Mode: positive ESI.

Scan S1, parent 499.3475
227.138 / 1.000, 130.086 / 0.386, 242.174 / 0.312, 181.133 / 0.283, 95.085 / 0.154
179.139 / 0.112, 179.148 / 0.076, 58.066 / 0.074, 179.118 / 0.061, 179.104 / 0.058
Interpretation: Small ions: 130.086 C6H12NO2+, 95.085 C7H11+. No formula scored well. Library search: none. Observed at 12.7 min.

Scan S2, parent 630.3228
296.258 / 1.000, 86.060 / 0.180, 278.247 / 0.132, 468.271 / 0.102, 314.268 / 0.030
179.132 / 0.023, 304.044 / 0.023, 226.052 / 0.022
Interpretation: Precursor loses C6H10O5 to 468.271. Small ions: 86.060 C4H8NO+. No formula scored well. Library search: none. Observed at 12.6 min.

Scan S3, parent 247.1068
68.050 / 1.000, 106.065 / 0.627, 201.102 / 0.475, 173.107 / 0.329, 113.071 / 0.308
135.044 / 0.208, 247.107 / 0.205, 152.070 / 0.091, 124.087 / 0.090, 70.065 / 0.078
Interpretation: Ion C13H15N2O3+, likely [M+H]+ of C13H14N2O3; structure open. Observed at 12.4 min.
Assigned peaks: m/z 68.050 C4H6N+ loss of C9H9NO3; m/z 70.065 C4H8N+ loss of C9H7NO3; m/z 106.065 C7H8N+ loss of C6H7NO3; m/z 113.071 C5H9N2O+ loss of C8H6O2; m/z 135.044 C8H7O2+ loss of C5H8N2O; m/z 152.070 C8H10NO2+ loss of C5H5NO; m/z 173.107 C11H13N2+ loss of C2H2O3; m/z 201.102 C12H13N2O+ loss of CH2O2; m/z 247.107 precursor

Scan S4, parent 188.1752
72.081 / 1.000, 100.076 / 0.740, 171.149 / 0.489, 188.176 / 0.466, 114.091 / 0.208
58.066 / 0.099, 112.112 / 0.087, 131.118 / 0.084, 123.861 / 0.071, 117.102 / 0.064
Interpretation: Likely N8-Acetylspermidine, CC(=O)NCCCCNCCCN or a close isomer (C9H21N3O, [M+H]+). Likely class: Carboximidic acids and derivatives. Observed at 12.3 min.
Structure candidates for C9H21N3O [M+H]+, most likely first: N1-Acetylspermidine, CC(=O)NCCCNCCCCN, p=30%; N8-Acetylspermidine, CC(=O)NCCCCNCCCN, p=6%; something else, p=64%
Assigned peaks: m/z 58.066 C3H8N+ loss of C6H14N2O; m/z 72.081 C4H10N+ loss of C5H12N2O; m/z 100.076 C5H10NO+ loss of C4H12N2; m/z 112.112 C7H14N+ loss of C2H8N2O; m/z 114.091 C6H12NO+ loss of C3H10N2; m/z 117.102 C5H13N2O+ loss of C4H9N; m/z 131.118 C6H15N2O+ loss of C3H7N; m/z 171.149 C9H19N2O+ loss of NH3; m/z 188.176 precursor

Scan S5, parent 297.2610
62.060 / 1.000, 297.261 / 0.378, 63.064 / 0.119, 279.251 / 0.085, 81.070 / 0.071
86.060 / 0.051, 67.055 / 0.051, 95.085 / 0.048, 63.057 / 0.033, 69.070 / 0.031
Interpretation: The ion is C18H34NO2+. What was isolated is the M+1 isotope of that ion. Observed at 13.0 min.

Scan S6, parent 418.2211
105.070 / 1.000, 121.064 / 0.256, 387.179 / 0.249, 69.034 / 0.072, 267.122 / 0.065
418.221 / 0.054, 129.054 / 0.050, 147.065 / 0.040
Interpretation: Precursor loses CH5N to 387.179. Tentative formulas, best first: C23H32NO6+ (92% of fragment height). If C23H32NO6+: fragment formulas: 387.179 C22H27O6+, 267.122 C14H19O5+, 129.054 C6H9O3+, 121.064 C8H9O+, 105.070 C8H9+, 69.034 C4H5O+. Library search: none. Observed at 12.6 min.

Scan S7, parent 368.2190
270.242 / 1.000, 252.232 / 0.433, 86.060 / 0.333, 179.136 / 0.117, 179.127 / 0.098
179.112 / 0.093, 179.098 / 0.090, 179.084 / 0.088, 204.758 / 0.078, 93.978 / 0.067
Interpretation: Precursor loses H3PO4 to 270.242. Small ions: 86.060 C4H8NO+. No formula scored well. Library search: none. Observed at 12.2 min.

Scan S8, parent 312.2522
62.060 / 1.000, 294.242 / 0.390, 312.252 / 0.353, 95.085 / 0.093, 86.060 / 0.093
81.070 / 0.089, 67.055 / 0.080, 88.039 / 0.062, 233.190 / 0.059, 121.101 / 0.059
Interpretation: A weak lead: NAE 16:2;O, C18H33NO3, [M+H]+. Observed at 12.4 min.
Assigned peaks: m/z 62.060 C2H8NO+; m/z 67.055 C5H7+; m/z 81.070 C6H9+; m/z 86.060 C4H8NO+; m/z 88.039 C3H6NO2+; m/z 95.085 C7H11+; m/z 121.101 C9H13+ loss of C9H21NO3; m/z 233.190 C16H25O+ loss of C2H9NO2; m/z 294.242 C18H32NO2+ loss of H2O; m/z 312.252 precursor

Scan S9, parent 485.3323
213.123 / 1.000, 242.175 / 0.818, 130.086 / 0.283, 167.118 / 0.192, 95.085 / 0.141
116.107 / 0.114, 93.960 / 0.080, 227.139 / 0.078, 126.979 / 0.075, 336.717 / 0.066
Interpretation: Tentative formulas, best first: C24H45N4O6+ (76% of fragment height). If right, neutral C24H44N4O6, [M+H]+. If C24H45N4O6+: assigned ions: 242.175 C13H24NO3+, 227.139 C11H19N2O3+, 213.123 C10H17N2O3+, 167.118 C9H15N2O+, 130.086 C6H12NO2+, 116.107 C6H14NO+, 95.085 C7H11+. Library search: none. Observed at 12.0 min.

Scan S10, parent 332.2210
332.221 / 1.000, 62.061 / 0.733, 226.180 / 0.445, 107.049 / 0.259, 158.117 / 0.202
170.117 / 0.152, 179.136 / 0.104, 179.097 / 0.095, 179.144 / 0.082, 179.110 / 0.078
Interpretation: Ion formula probably C20H30NO3+. Observed at 12.3 min.
Assigned peaks: m/z 62.061 C2H8NO+; m/z 107.049 C7H7O+; m/z 158.117 C8H16NO2+ loss of C12H14O; m/z 170.117 C9H16NO2+ loss of C11H14O; m/z 226.180 C13H24NO2+ loss of C7H6O; m/z 332.221 precursor

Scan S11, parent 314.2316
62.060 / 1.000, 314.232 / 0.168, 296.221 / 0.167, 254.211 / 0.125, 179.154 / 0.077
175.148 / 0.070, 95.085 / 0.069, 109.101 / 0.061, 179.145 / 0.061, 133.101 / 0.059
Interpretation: Ion formula probably C17H32NO4+. Observed at 12.2 min.
Assigned peaks: m/z 62.060 C2H8NO+; m/z 95.085 C7H11+; m/z 109.101 C8H13+; m/z 133.101 C10H13+ loss of C7H19NO4; m/z 254.211 C15H28NO2+ loss of C2H4O2; m/z 296.221 C17H30NO3+ loss of H2O; m/z 314.232 precursor

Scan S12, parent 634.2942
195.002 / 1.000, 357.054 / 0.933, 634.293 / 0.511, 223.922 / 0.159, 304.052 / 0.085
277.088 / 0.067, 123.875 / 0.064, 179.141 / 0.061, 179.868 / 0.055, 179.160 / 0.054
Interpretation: No formula scored well. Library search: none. Observed at 12.7 min.

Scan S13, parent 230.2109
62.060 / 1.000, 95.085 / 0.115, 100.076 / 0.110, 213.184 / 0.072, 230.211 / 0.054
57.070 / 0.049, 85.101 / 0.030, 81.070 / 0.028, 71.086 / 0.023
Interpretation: [M+H]+ of C13H27NO2; a weak lead is N-(2-hydroxyethyl)undecanamide, CCCCCCCCCCC(=O)NCCO or something close to it. Likely class: Organonitrogen compounds. Observed at 13.1 min.
Structure candidates for C13H27NO2 [M+H]+, most likely first: N-(2-hydroxyethyl)undecanamide, CCCCCCCCCCC(=O)NCCO, p=51%; 2-aminoethyl undecanoate, CCCCCCCCCCC(=O)OCCN, p=4%; something else, p=45%
Assigned peaks: m/z 57.070 C4H9+ loss of C9H19NO2; m/z 62.060 C2H8NO+ loss of C11H20O; m/z 95.085 C7H11+ loss of C6H17NO2; m/z 100.076 C5H10NO+ loss of C8H18O; m/z 213.184 C13H25O2+ loss of NH3; m/z 230.211 precursor

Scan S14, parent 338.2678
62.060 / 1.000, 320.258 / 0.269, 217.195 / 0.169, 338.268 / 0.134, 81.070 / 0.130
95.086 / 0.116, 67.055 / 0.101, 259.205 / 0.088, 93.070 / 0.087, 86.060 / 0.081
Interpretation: A weak lead: NAE 18:3;O, C20H35NO3, [M+H]+. Observed at 12.4 min.
Assigned peaks: m/z 62.060 C2H8NO+; m/z 67.055 C5H7+; m/z 81.070 C6H9+; m/z 86.060 C4H8NO+; m/z 93.070 C7H9+; m/z 95.086 C7H11+; m/z 217.195 C16H25+ loss of C4H11NO3; m/z 259.205 C18H27O+ loss of C2H9NO2; m/z 320.258 C20H34NO2+ loss of H2O; m/z 338.268 precursor

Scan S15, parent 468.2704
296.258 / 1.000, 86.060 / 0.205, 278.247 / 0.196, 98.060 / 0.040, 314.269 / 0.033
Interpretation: Small ions: 86.060 C4H8NO+. Tentative formulas, best first: C21H43NO8P+ (91% of fragment height). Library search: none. Observed at 12.5 min.

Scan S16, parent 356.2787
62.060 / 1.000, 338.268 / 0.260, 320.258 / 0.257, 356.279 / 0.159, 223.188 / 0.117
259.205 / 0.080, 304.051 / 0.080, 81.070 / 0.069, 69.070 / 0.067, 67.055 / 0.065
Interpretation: A weak lead: NAE 18:2;O2, C20H37NO4, [M+H]+. Observed at 12.2 min.
Assigned peaks: m/z 62.060 C2H8NO+; m/z 67.055 C5H7+; m/z 69.070 C5H9+; m/z 81.070 C6H9+; m/z 259.205 C18H27O+ loss of C2H11NO3; m/z 320.258 C20H34NO2+ loss of 2 H2O; m/z 338.268 C20H36NO3+ loss of H2O; m/z 356.279 precursor

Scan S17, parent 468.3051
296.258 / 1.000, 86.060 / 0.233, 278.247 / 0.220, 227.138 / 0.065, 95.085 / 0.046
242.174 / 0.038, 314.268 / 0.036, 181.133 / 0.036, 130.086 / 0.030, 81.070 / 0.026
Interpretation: Tentative formulas, best first: C24H42N3O6+ (94% of fragment height). If right, neutral C24H41N3O6, [M+H]+. If C24H42N3O6+: peaks explained: 296.258 C18H34NO2+, 278.247 C18H32NO+, 227.138 C11H19N2O3+, 95.085 C7H11+, 86.060 C4H8NO+. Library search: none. Observed at 12.6 min.

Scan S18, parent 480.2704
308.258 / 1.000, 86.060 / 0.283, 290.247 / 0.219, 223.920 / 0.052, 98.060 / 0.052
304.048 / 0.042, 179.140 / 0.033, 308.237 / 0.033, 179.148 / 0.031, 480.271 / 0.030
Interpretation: Small ions: 98.060 C5H8NO+, 86.060 C4H8NO+. No formula scored well. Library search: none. Observed at 12.4 min.

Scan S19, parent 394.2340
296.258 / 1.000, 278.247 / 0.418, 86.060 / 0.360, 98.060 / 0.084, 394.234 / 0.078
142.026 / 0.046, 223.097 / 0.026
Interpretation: Ion formula probably C18H37NO6P+. Observed at 12.7 min.
Assigned peaks: m/z 86.060 C4H8NO+; m/z 98.060 C5H8NO+; m/z 142.026 C2H9NO4P+; m/z 296.258 C18H34NO2+ loss of H3PO4; m/z 394.234 precursor

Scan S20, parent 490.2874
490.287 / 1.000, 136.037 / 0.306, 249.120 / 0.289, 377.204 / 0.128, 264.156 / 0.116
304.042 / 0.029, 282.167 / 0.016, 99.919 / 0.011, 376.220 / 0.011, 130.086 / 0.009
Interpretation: Tentative formulas, best first: C24H41N3NaO6+ (69% of fragment height). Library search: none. Observed at 12.6 min.

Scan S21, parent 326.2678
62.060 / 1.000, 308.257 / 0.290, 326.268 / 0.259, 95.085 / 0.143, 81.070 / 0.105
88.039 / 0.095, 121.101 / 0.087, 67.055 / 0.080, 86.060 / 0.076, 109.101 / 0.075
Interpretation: A weak lead: NAE 17:2;O, C19H35NO3, [M+H]+. Observed at 12.5 min.
Assigned peaks: m/z 62.060 C2H8NO+; m/z 67.055 C5H7+; m/z 81.070 C6H9+; m/z 86.060 C4H8NO+; m/z 88.039 C3H6NO2+; m/z 95.085 C7H11+; m/z 109.101 C8H13+; m/z 121.101 C9H13+; m/z 308.257 C19H34NO2+ loss of H2O; m/z 326.268 precursor

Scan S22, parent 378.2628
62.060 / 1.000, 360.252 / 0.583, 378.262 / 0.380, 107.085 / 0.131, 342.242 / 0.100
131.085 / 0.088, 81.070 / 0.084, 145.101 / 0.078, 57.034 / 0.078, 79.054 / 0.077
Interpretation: A weak lead: NAE 20:5;O2, C22H35NO4, [M+H]+. Observed at 12.2 min.
Assigned peaks: m/z 57.034 C3H5O+; m/z 62.060 C2H8NO+; m/z 79.054 C6H7+; m/z 81.070 C6H9+; m/z 107.085 C8H11+; m/z 131.085 C10H11+; m/z 145.101 C11H13+; m/z 342.242 C22H32NO2+ loss of 2 H2O; m/z 360.252 C22H34NO3+ loss of H2O; m/z 378.262 precursor

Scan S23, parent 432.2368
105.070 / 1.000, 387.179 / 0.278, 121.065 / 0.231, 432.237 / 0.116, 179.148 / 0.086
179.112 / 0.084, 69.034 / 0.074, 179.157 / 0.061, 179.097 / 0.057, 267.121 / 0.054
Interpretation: Ion formula probably C24H34NO6+. Observed at 12.6 min.
Assigned peaks: m/z 69.034 C4H5O+; m/z 105.070 C8H9+; m/z 121.065 C8H9O+; m/z 387.179 C22H27O6+ loss of C2H7N; m/z 432.237 precursor

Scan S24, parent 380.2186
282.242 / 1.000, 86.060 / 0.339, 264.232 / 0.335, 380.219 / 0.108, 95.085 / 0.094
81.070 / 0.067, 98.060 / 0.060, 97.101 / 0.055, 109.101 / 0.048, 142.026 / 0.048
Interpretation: Ion C17H35NO6P+, likely [M+H]+ of C17H34NO6P; structure open. Observed at 12.1 min.
Structure candidates for C17H34NO6P [M+H]+, most likely first: CCCCC=CCCCCCCCC(=O)NCC(O)COP(=O)(O)O, p=33%; CCCCCCCCCCCC(=O)N1CC(O)CC1COP(=O)(O)O, p=8%; something else, p=59%
Assigned peaks: m/z 81.070 C6H9+; m/z 86.060 C4H8NO+; m/z 95.085 C7H11+; m/z 97.101 C7H13+; m/z 98.060 C5H8NO+; m/z 109.101 C8H13+; m/z 142.026 C2H9NO4P+; m/z 282.242 C17H32NO2+ loss of H3PO4; m/z 380.219 precursor

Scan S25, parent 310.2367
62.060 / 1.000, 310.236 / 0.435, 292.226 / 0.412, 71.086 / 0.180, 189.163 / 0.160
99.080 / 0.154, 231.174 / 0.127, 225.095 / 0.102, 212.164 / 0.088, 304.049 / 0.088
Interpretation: Ion C18H32NO3+, likely [M+H]+ of C18H31NO3; structure open. Observed at 12.8 min.
Assigned peaks: m/z 62.060 C2H8NO+; m/z 71.086 C5H11+; m/z 99.080 C6H11O+; m/z 189.163 C14H21+ loss of C4H11NO3; m/z 212.164 C12H22NO2+ loss of C6H10O; m/z 231.174 C16H23O+ loss of C2H9NO2; m/z 292.226 C18H30NO2+ loss of H2O; m/z 310.236 precursor

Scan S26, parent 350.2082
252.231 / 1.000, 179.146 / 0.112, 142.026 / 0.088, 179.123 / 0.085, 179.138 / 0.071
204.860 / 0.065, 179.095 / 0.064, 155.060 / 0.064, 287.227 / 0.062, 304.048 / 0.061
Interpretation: Precursor loses H3PO4 to 252.231. Tentative formulas, best first: C16H33NO5P+ (29% of fragment height). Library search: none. Observed at 12.3 min.

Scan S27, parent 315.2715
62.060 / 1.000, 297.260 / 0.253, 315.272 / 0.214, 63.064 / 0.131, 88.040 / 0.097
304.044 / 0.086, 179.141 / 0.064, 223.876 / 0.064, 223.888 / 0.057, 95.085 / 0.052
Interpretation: A weak lead: NAE 16:1;O, C18H35NO3, [M+H]+. What was isolated is the M+1 isotope of that ion. Observed at 12.5 min.

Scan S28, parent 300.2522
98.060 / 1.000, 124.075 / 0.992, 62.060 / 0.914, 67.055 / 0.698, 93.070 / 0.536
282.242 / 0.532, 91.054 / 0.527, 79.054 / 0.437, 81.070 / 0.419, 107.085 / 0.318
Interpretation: Ion formula probably C17H34NO3+. Observed at 12.6 min.
Assigned peaks: m/z 62.060 C2H8NO+; m/z 67.055 C5H7+; m/z 79.054 C6H7+; m/z 81.070 C6H9+; m/z 91.054 C7H7+; m/z 93.070 C7H9+; m/z 98.060 C5H8NO+; m/z 107.085 C8H11+ loss of C9H23NO3; m/z 124.075 C7H10NO+ loss of C10H24O2; m/z 282.242 C17H32NO2+ loss of H2O

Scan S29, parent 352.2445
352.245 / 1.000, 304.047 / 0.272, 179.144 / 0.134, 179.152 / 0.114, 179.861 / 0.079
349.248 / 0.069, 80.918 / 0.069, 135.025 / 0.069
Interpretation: The ion is C18H35NNaO4+. Another ion of the same compound would help confirm this. Observed at 12.5 min.

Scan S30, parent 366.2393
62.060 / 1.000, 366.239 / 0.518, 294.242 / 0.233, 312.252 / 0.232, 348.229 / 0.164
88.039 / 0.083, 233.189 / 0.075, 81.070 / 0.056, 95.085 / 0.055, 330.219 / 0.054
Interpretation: Precursor loses H2O to 348.229. Small ions: 95.085 C7H11+, 88.039 C3H6NO2+, 81.070 C6H9+. No formula scored well. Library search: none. Observed at 12.5 min.

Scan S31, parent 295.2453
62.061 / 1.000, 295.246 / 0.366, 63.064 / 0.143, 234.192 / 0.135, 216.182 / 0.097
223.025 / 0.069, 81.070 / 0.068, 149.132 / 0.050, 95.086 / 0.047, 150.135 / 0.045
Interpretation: The ion is C18H32NO2+. What was isolated is the M+1 isotope of that ion. Observed at 12.5 min.

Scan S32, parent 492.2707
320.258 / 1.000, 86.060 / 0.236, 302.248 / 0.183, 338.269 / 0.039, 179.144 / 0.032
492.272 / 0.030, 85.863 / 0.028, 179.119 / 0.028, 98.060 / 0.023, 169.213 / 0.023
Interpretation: Small ions: 86.060 C4H8NO+. Tentative formulas, best first: C23H43NO8P+ (61% of fragment height). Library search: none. Observed at 12.4 min.

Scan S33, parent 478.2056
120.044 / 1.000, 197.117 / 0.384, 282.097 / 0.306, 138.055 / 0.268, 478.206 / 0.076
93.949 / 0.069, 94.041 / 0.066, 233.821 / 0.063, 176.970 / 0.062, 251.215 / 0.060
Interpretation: Tentative formulas, best first: C24H32NO9+ (66% of fragment height). If right, neutral C24H28O9, [M+NH4]+. If C24H32NO9+: main product ions: 282.097 C13H16NO6+, 197.117 C11H17O3+. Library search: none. Observed at 12.5 min.

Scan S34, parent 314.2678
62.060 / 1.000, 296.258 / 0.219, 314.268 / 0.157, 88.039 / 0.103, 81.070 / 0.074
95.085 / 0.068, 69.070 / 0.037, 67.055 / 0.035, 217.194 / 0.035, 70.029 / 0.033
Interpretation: Ion C18H36NO3+, likely [M+H]+ of C18H35NO3; structure open. Likely class: Organonitrogen compounds. Observed at 12.5 min.
Assigned peaks: m/z 62.060 C2H8NO+; m/z 81.070 C6H9+; m/z 88.039 C3H6NO2+; m/z 95.085 C7H11+; m/z 296.258 C18H34NO2+ loss of H2O; m/z 314.268 precursor

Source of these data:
Sample metadata: run type: pooled QC; method: positive ionization, MS/MS, C18 HPLC-HRMS
Study: Comparative metabolomics with Metaboseek reveals functions of peroxisomal alpha-oxidation in C. elegans
Tags: metabolomics, C. elegans, alpha-oxidation, beta-oxidation, peroxisome, comparative
MassIVE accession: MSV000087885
